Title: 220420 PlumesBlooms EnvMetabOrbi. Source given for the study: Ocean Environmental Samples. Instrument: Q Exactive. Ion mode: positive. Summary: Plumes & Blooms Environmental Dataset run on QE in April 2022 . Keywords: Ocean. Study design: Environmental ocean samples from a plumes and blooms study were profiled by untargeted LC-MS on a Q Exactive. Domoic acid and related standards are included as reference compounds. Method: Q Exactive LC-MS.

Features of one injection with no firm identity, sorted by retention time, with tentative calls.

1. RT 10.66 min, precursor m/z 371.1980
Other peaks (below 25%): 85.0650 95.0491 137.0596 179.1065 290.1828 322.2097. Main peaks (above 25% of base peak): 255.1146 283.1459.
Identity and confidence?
Formula candidates: C19H32O5P+ 0.19. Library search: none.

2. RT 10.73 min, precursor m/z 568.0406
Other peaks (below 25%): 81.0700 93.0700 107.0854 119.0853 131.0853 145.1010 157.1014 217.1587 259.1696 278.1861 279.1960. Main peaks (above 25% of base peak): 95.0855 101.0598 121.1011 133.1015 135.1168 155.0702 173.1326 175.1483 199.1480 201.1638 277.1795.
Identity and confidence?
Fragments with one fitting formula: 173.1326 C13H17+, 157.1014 C12H13+, 155.0702 C8H11O3+, 145.1010 C11H13+, 135.1168 C10H15+, 133.1015 C10H13+, 131.0853 C10H11+, 121.1011 C9H13+, 119.0853 C9H11+, 107.0854 C8H11+, 101.0598 C5H9O2+, 95.0855 C7H11+, 93.0700 C7H9+, 81.0700 C6H9+. No confident formula. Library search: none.

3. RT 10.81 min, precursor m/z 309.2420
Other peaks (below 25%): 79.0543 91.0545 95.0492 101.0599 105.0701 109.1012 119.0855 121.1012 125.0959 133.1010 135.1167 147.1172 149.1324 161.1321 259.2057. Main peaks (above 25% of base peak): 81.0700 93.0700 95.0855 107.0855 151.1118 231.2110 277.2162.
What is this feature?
Probably FA 18:3;O methyl ester, C19H32O3, as [M+H]+. Estimated probability 0.74.
Annotated peaks: 79.0543 C6H7+ | 81.0700 C6H9+ | 91.0545 C7H7+ | 93.0700 C7H9+ | 95.0492 C6H7O+ | 95.0855 C7H11+ | 101.0599 C5H9O2+ | 105.0701 C8H9+ | 107.0855 C8H11+ | 109.1012 C8H13+ | 119.0855 C9H11+ | 121.1012 C9H13+ | 125.0959 C8H13O+ | 133.1010 C10H13+ | 135.1167 C10H15+ | 147.1172 C11H15+ | 149.1324 C11H17+ | 151.1118 C10H15O+ | 161.1321 C12H17+ | 231.2110 C17H27+ (C2H6O3 lost) | 259.2057 C18H27O+ (CH6O2 lost) | 277.2162 C18H29O2+ (CH4O lost)
